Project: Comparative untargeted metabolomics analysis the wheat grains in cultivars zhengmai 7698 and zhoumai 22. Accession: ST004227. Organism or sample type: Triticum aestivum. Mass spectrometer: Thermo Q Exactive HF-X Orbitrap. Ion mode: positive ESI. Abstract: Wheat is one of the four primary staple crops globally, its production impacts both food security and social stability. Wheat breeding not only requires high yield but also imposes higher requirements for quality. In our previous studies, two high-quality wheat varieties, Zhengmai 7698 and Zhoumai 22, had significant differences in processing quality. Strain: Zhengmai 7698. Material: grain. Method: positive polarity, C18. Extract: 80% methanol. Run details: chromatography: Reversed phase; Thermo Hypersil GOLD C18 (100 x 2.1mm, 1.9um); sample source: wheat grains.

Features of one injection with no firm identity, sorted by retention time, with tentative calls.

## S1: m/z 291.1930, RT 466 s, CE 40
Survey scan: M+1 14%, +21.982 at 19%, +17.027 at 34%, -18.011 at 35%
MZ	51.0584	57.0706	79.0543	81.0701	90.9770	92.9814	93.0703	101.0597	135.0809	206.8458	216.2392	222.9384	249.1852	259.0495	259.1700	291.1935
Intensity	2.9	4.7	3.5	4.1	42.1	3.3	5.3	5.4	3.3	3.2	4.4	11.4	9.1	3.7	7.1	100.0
Best ion formula, uncertain: C16H28NaO3+.

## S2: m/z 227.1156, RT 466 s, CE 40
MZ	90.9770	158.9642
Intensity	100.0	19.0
Ion formula C12H16N2NaO+; adduct and structure open. This ion alone may not settle the call. Some main peaks are unassigned, so the spectrum may be mixed. The spectrum may be mixed.

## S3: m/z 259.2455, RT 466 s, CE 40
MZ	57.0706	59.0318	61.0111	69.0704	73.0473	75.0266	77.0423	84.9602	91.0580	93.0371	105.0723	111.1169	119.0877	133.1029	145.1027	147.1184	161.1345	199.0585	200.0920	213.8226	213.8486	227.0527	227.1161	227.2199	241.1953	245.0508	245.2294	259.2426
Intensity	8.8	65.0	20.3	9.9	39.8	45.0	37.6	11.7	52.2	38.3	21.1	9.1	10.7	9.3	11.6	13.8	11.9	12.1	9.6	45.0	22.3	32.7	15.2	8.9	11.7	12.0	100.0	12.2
Fragments with one fitting formula: 57.0706 C4H9+. No formula scored well. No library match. The spectrum may be mixed.

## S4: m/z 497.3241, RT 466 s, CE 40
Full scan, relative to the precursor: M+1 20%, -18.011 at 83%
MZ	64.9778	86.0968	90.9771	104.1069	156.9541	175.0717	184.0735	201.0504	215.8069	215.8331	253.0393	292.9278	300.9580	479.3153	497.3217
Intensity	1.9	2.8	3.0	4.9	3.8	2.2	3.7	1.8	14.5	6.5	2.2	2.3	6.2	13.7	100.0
Losses from the precursor: H2O to 479.3153. Fragments with one fitting formula: 104.1069 C5H14NO+, 86.0968 C5H12N+. No formula scored well. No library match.

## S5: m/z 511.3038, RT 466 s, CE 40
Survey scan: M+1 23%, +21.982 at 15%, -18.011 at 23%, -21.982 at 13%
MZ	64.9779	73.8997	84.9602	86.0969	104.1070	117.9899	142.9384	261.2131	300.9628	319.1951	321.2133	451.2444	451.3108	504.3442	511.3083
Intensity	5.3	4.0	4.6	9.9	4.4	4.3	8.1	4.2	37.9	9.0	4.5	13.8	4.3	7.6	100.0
Fragments with one fitting formula: 104.1070 C5H14NO+, 86.0969 C5H12N+. No formula scored well. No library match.

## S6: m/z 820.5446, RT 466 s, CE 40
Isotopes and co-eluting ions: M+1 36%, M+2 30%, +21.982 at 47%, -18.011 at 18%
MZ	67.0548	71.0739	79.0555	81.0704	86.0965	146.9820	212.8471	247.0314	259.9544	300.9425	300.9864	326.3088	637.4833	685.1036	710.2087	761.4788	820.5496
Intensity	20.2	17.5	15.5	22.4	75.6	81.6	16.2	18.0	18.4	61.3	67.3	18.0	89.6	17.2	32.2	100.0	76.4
Best ion formula, uncertain: C44H80NNaO9P+.
Peak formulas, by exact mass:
820.5496 C44H80NNaO9P+ precursor
146.9820 C2H5NaO4P+
86.0965 C5H12N+
81.0704 C6H9+
67.0548 C5H7+

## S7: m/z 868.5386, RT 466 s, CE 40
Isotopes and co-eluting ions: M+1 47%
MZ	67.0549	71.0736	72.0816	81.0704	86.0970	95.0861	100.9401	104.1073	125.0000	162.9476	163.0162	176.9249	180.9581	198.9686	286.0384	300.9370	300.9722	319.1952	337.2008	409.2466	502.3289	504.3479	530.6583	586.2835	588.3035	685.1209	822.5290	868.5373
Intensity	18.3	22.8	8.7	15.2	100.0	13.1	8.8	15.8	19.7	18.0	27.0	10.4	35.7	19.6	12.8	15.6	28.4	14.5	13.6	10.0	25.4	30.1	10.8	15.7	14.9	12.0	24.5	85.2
Fragments with one fitting formula: 104.1073 C5H14NO+, 95.0861 C7H11+, 86.0970 C5H12N+, 81.0704 C6H9+, 72.0816 C4H10N+, 67.0549 C5H7+. No formula scored well. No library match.

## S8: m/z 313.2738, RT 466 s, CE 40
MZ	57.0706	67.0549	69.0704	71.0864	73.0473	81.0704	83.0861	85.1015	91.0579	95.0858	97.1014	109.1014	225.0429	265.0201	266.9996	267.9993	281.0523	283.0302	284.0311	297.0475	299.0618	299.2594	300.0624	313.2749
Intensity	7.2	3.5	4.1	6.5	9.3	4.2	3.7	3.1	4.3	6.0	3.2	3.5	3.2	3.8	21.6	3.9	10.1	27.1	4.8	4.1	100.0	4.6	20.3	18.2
Fragments with one fitting formula: 95.0858 C7H11+, 71.0864 C5H11+, 57.0706 C4H9+. No formula scored well. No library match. The spectrum may be mixed.

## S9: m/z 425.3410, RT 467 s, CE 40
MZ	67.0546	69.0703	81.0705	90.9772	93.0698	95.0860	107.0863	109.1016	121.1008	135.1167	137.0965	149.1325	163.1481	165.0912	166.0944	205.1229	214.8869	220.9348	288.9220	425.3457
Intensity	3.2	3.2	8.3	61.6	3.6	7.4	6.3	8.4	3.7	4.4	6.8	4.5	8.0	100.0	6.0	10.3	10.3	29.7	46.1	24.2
C29H45O2+; most likely C29H44O2 as [M+H]+. No structure assigned. The spectrum may be mixed.

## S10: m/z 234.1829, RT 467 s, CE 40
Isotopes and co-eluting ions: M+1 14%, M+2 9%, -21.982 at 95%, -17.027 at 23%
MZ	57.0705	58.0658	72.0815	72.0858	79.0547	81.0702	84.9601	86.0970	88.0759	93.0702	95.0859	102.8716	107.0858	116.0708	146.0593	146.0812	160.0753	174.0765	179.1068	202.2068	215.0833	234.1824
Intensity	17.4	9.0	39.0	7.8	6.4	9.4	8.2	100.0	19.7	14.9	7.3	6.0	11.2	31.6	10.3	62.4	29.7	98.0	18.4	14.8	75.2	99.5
Ion formula C13H25NNaO+; adduct and structure open. This ion alone may not settle the call.

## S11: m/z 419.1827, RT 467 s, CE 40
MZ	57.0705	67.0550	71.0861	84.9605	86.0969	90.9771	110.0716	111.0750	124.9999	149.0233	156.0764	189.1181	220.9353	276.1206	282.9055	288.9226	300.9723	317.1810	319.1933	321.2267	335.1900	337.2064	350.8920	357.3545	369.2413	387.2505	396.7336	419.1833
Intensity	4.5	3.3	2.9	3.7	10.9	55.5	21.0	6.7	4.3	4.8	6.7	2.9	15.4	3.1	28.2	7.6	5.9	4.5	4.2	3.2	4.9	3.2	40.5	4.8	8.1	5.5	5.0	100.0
Fragments with one fitting formula: 110.0716 C5H8N3+, 86.0969 C5H12N+, 71.0861 C5H11+, 67.0550 C5H7+, 57.0705 C4H9+. No formula scored well. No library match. The spectrum may be mixed.

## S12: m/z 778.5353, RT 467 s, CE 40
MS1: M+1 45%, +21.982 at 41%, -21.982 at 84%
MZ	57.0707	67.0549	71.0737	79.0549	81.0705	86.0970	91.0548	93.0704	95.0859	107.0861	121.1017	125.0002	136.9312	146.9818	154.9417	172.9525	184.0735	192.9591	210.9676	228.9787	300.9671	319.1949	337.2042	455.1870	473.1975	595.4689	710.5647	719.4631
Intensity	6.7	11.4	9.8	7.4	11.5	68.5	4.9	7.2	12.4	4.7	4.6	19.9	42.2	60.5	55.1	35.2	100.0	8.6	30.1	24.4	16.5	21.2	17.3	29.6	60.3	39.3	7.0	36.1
Ion formula C42H78NNaO8P+; adduct and structure open. Class: Glycerophospholipids. This scan alone may not settle the call.
Peak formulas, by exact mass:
719.4631 C39H69NaO8P+ loss of C3H9N
337.2042 C22H27NO2+•
319.1949 C22H25NO+•
228.9787 C7H4NO6P+•
146.9818 C2H5NaO4P+
121.1017 C9H13+
107.0861 C8H11+
95.0859 C7H11+
93.0704 C7H9+
91.0548 C7H7+
86.0970 C5H12N+
81.0705 C6H9+
79.0549 C6H7+
67.0549 C5H7+
57.0707 C4H9+

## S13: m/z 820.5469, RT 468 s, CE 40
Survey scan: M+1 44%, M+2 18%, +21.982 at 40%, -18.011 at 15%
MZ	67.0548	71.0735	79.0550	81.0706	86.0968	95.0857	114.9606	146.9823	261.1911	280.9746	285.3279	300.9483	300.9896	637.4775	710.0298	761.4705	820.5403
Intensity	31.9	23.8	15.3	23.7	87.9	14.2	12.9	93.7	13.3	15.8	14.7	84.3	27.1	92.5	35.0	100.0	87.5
Fragments with one fitting formula: 95.0857 C7H11+, 86.0968 C5H12N+, 81.0706 C6H9+, 79.0550 C6H7+, 67.0548 C5H7+. No formula scored well. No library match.

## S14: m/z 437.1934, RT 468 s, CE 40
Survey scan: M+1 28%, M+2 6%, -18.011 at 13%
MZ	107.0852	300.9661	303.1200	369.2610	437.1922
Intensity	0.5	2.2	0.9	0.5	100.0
Best ion formula, uncertain: C24H30NaO6+. This scan alone may not settle the call.

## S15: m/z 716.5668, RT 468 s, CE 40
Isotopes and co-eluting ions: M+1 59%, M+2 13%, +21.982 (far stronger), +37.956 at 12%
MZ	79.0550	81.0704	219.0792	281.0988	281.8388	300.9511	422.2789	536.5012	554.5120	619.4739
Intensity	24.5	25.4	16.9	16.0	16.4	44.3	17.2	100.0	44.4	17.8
Best ion formula, uncertain: C40H78NO9+. This scan alone may not settle the call.

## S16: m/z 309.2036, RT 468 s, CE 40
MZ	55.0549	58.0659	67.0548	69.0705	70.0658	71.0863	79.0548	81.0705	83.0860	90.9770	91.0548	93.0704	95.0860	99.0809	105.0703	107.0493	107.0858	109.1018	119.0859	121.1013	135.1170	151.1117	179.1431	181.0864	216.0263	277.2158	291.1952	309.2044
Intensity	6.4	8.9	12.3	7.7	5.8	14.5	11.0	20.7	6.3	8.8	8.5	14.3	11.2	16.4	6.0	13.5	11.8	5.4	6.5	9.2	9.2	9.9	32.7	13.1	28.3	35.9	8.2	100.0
Fragments with one fitting formula: 109.1018 C8H13+, 107.0858 C8H11+, 107.0493 C7H7O+, 105.0703 C8H9+, 99.0809 C6H11O+, 95.0860 C7H11+, 93.0704 C7H9+, 91.0548 C7H7+, 83.0860 C6H11+, 81.0705 C6H9+, 79.0548 C6H7+, 71.0863 C5H11+, 70.0658 C4H8N+, 69.0705 C5H9+, 67.0548 C5H7+, 58.0659 C3H8N+, 55.0549 C4H7+. No formula scored well. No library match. The spectrum may be mixed.

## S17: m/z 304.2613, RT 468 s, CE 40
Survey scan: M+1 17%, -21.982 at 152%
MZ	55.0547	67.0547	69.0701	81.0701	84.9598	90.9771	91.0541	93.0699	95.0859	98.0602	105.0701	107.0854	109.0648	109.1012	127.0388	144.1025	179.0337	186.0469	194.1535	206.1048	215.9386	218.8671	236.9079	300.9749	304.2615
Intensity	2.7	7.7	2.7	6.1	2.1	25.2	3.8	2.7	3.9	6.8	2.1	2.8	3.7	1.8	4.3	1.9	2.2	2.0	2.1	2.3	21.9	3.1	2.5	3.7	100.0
Fragments with one fitting formula: 144.1025 C7H14NO2+, 109.1012 C8H13+, 98.0602 C5H8NO+, 95.0859 C7H11+, 93.0699 C7H9+, 91.0541 C7H7+, 81.0701 C6H9+, 69.0701 C5H9+, 67.0547 C5H7+, 55.0547 C4H7+. No formula scored well. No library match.

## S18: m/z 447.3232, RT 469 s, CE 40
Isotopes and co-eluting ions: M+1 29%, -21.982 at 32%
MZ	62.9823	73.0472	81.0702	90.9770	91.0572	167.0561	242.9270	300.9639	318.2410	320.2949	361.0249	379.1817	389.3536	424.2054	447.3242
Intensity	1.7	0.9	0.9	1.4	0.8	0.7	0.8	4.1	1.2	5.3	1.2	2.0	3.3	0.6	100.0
Ion formula C29H44NaO2+; adduct and structure open. This ion alone may not settle the call.

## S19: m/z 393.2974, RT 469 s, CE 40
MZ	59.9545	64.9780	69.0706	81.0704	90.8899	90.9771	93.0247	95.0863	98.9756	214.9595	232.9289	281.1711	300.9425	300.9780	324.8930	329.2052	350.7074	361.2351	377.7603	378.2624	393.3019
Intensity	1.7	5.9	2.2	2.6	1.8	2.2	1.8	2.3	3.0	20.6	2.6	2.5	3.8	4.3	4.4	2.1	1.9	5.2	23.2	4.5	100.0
Fragments with one fitting formula: 95.0863 C7H11+, 81.0704 C6H9+, 69.0706 C5H9+. No formula scored well. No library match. The spectrum may be mixed.
